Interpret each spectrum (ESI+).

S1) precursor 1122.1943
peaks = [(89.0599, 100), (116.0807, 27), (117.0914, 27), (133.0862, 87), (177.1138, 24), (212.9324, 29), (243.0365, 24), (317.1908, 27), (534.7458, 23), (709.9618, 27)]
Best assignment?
Fragments with one fitting formula: 133.0862 C6H13O3+, 117.0914 C6H13O2+, 89.0599 C4H9O2+. Commonly read as 133.0862 (polyethylene glycol unit), 89.0599 (polyethylene glycol unit), though other structures fit.

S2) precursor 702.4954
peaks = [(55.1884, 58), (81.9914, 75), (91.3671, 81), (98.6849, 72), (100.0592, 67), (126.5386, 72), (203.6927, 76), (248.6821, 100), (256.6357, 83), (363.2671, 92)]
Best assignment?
Ion formula probably C41H68NO8+. Much of the strong signal is not assigned to this ion.

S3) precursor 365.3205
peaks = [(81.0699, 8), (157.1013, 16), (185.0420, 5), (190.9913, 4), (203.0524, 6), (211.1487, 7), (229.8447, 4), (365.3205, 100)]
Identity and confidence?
Fragments with one fitting formula: 157.1013 C12H13+, 81.0699 C6H9+. Candidate ion formulas, none certain: C27H41+, score 0.46.

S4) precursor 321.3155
peaks = [(81.0698, 6, "C6H9+"), (83.0857, 8, "C6H11+"), (97.1012, 10, "C7H13+"), (109.1007, 7, "C8H13+"), (121.1021, 7, "C9H13+"), (123.1174, 7, "C9H15+ (loss of C13H26O)"), (135.1173, 10, "C10H15+ (loss of C12H26O)"), (197.8074, 7), (303.3027, 27), (321.3153, 100, "C22H41O+ precursor")]
Which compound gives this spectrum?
Composition C22H41O+; not identified further. Confidence 1.00.

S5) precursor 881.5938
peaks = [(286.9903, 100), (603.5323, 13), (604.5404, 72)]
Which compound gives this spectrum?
Composition C45H87NO13P+; not identified further. The selected precursor is its M+1 isotope peak.

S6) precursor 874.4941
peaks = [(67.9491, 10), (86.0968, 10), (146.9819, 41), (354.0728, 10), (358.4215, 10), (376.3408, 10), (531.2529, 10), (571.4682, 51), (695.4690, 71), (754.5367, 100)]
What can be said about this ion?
Fragments with one fitting formula: 86.0968 C5H12N+.

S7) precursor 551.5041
peaks = [(52.0647, 7), (57.0703, 19, "C4H9+"), (71.0857, 20, "C5H11+"), (83.0857, 9, "C6H11+"), (85.1015, 15, "C6H13+"), (239.2380, 20, "C16H31O+"), (551.5058, 100, "C35H67O4+ precursor")]
What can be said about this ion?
Ion formula probably C35H67O4+. Confidence 0.66.

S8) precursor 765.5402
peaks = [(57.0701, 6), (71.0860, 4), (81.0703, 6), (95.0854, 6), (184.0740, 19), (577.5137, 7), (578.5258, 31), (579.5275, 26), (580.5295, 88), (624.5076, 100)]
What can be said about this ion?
Fragments with one fitting formula: 95.0854 C7H11+, 81.0703 C6H9+, 57.0701 C4H9+.

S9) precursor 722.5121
peaks = [(67.0544, 7, "C5H7+"), (81.0700, 9, "C6H9+"), (91.0543, 8, "C7H7+"), (93.0699, 17, "C7H9+"), (119.0857, 7, "C9H11+"), (129.0548, 14, "C6H9O3+"), (131.0858, 19, "C10H11+"), (266.2856, 7), (359.2581, 100, "C23H35O3+"), (364.2602, 39, "C18H39NO4P+")]
What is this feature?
Tentatively the lipid PE O-36:6 (C41H72NO7P, [M+H]+). Confidence 0.67.

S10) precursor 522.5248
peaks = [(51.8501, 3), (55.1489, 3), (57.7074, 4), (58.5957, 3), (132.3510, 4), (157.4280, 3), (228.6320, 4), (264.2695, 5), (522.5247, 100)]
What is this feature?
Composition C34H68NO2+; not identified further. Another ion of the same compound would help confirm this.

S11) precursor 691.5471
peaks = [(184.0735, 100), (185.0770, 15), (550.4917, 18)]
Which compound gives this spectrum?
Probably PC O-30:1, C38H76NO7P, as [M+H]+. The selected precursor is its M+1 isotope peak. Confidence 0.88.

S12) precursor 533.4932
peaks = [(69.0337, 26, "C4H5O+"), (69.0702, 26, "C5H9+"), (81.0700, 67, "C6H9+"), (83.0857, 32, "C6H11+"), (95.0855, 61, "C7H11+"), (97.0648, 52, "C6H9O+"), (109.1013, 23, "C8H13+"), (121.1013, 23, "C9H13+"), (135.1169, 31, "C10H15+"), (279.2664, 100)]
What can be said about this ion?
Composition C35H65O3+; not identified further. Confidence 0.95.

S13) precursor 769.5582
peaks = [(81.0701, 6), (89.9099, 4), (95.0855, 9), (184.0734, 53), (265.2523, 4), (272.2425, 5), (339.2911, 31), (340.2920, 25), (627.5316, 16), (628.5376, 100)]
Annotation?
Precursor loses C2H8NO4P to 628.5376. Fragments with one fitting formula: 95.0855 C7H11+, 81.0701 C6H9+.

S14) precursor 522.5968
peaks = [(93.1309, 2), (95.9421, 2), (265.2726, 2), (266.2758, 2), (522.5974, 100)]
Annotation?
Ion formula probably C36H76N+.

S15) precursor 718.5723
peaks = [(95.0856, 4, "C7H11+"), (184.0735, 43, "C5H15NO4P+"), (577.5197, 100, "C37H69O4+ (loss of C3H12NO3P)"), (578.5230, 5)]
What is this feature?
Tentatively the lipid PC O-32:1 (C40H80NO7P, [M+H]+). A better scan would help confirm this. Confidence 0.56.

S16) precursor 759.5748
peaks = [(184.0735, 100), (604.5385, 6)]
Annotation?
Tentatively PE-NMe(18:1(11Z)/18:1(9Z)), CCCCCCC=CCCCCCCCCCC(=O)OCC(COP(=O)(O)OCCNC)OC(=O)CCCCCCCC=CCCCCCCCC or a related isomer (C42H80NO8P, [M+H]+). Class: Glycerophospholipids. The selected precursor is its M+1 isotope peak. Confidence 0.51.

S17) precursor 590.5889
peaks = [(71.0209, 5), (109.0727, 5), (199.7907, 7), (236.2371, 20, "C16H30N+"), (250.2526, 100, "C17H32N+"), (264.2699, 25, "C18H34N+"), (268.2639, 23, "C17H34NO+"), (481.2812, 6), (512.2280, 6), (590.5875, 8, "C39H76NO2+ precursor")]
Identity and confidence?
C39H76NO2+; most likely C39H77NO3 as [M+H-H2O]+. No structure assigned. Confidence 0.82.

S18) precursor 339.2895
peaks = [(57.0704, 20, "C4H9+"), (81.0700, 22, "C6H9+"), (83.0856, 30, "C6H11+"), (95.0856, 28, "C7H11+"), (97.1012, 22, "C7H13+"), (109.1013, 13, "C8H13+"), (135.1171, 14, "C10H15+"), (304.3081, 31), (322.3186, 32), (339.2890, 100, "C21H39O3+ precursor")]
What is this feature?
Composition C21H39O3+; not identified further. Confidence 1.00.

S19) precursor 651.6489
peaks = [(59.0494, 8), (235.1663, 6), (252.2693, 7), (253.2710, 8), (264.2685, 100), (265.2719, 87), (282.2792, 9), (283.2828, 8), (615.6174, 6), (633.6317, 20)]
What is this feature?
Ion formula probably C42H84NO3+. The selected precursor is its M+1 isotope peak.

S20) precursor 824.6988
peaks = [(61.4261, 8), (73.4464, 9), (91.3738, 21), (112.1553, 9), (139.4352, 9), (146.2649, 9), (206.6472, 8), (264.2680, 100, "C18H34N+"), (463.6306, 9), (644.6327, 38, "C43H82NO2+ (loss of C6H12O6)")]
Best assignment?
Tentatively the lipid HexCer 43:2;O2 (C49H93NO8, [M+H]+). Confidence 1.00.

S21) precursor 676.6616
peaks = [(60.0448, 100, "C2H6NO+"), (190.0245, 15), (280.2635, 31, "C18H34NO+"), (298.2760, 14), (307.9848, 17), (308.2962, 21, "C20H38NO+"), (446.7261, 15), (544.1829, 16), (644.4909, 15), (658.6473, 24)]
What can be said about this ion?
Tentatively the lipid Cer 44:2;O2 (C44H85NO3, [M+H]+). This spectrum alone may not be enough to confirm it. Confidence 0.57.

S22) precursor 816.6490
peaks = [(62.7447, 6), (91.3672, 8), (184.0736, 100, "C5H15NO4P+"), (206.3996, 6), (366.0566, 7), (675.6270, 93, "C44H83O4+ (loss of C2H8NO4P)")]
What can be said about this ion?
Composition C46H91NO8P+; not identified further. Confidence 0.98.

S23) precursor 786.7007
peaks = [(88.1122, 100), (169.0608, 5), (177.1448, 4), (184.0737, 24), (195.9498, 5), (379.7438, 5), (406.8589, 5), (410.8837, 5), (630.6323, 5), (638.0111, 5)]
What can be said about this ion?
Fragments with one fitting formula: 169.0608 C7H9N2O3+, 88.1122 C5H14N+.

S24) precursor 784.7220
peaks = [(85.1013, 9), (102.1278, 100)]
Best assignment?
Fragments with one fitting formula: 102.1278 C6H16N+, 85.1013 C6H13+.

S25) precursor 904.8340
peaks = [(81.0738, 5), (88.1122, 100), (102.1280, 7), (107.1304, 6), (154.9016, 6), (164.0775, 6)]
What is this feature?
Ion formula probably C57H110NO6+. Class: Glycerolipids. Confidence 0.90.

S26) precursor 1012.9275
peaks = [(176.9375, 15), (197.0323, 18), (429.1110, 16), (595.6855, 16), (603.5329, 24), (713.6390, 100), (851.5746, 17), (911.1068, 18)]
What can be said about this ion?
Ion formula probably C65H122NO6+.

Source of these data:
Species: Homo sapiens
MS platform: Thermo Q Exactive Orbitrap
Sample metadata: strain: 22Rv1; extract: butanol-methanol 1:1; genotype: THEM6 knockout 1 (CRISPR); material: prostate cancer cells; chromatography: Reversed phase; Acquity CSH C18 (100 x 2.1mm, 1.7um); condition: 22rv1_T6_KO1
Data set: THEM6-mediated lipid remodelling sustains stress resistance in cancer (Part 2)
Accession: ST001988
